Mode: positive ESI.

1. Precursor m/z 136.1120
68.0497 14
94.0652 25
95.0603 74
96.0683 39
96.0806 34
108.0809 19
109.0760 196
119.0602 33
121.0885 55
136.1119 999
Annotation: Composition C9H14N+; not identified further. Eluted at 708 s.

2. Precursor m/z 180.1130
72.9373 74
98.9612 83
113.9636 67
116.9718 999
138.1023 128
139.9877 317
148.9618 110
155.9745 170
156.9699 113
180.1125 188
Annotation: Best ion formula, uncertain: C9H14N3O+. This scan alone may not settle the call. Much of the strong signal is not assigned to this ion. Eluted at 706 s.

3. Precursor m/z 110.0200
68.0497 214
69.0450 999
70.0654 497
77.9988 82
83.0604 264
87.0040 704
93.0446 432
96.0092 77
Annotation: Unknown. Eluted at 708 s.

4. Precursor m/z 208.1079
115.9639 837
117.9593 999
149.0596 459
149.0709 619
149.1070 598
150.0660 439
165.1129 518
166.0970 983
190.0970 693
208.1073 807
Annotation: Best ion formula, uncertain: C10H14N3O2+. Eluted at 706 s.
Structure candidates for C10H13N3O2 [M+H]+, most likely first: N-(3-acetamido-5-aminophenyl)acetamide, CC(=O)Nc1cc(N)cc(NC(C)=O)c1: 10% | N-(3-acetamido-4-aminophenyl)acetamide, CC(=O)Nc1ccc(N)c(NC(C)=O)c1: 5% | N-(4-acetamido-3-aminophenyl)acetamide, CC(=O)Nc1ccc(NC(C)=O)c(N)c1: 3% | something else: 82%
Peak assignments: 149.0596: C9H9O2+ (CH5N3 lost) | 149.0709: C8H9N2O+ (C2H5NO lost) | 149.1070: C9H13N2+ (CHNO2 lost) | 150.0660: C7H8N3O+ (C3H6O lost) | 166.0970: C8H12N3O+ (C2H2O lost) | 190.0970: C10H12N3O+ (H2O lost) | 208.1073: C10H14N3O2+ (precursor)

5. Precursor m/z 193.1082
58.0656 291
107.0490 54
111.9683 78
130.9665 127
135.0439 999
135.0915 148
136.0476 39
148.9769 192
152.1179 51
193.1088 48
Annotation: Best ion formula, uncertain: C9H13N4O+. Another ion of the same compound would help confirm this. Eluted at 707 s.

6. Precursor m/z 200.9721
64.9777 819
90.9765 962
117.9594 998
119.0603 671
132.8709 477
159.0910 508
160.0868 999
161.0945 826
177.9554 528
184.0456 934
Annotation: Likely inorganic or metal-containing ion. This scan alone may not settle the call. Eluted at 707 s.

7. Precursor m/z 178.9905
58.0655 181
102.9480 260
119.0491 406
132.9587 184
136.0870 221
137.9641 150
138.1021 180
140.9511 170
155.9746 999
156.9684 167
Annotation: Likely inorganic or metal-containing ion. This scan alone may not settle the call. Eluted at 707 s.

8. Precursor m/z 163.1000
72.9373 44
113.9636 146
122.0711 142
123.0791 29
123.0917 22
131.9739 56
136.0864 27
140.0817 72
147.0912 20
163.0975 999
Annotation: No confident match or formula. Eluted at 707 s.

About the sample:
Instrument: Q Exactive
Study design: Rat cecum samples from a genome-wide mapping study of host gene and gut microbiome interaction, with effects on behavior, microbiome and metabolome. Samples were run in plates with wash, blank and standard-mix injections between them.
Run type: blank
Method: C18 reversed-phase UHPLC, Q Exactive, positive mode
Title: SEED - Rat Cecum
